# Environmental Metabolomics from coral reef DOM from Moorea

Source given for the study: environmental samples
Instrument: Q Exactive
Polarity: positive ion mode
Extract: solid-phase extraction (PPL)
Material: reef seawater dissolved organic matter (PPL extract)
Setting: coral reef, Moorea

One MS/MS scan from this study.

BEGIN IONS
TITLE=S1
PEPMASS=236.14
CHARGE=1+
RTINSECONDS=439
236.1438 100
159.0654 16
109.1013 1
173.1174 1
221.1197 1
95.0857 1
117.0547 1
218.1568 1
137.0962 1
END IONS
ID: Small ions: 173.1174 C9H17O3+, 109.1013 C8H13+, 95.0857 C7H11+. No confident formula. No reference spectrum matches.
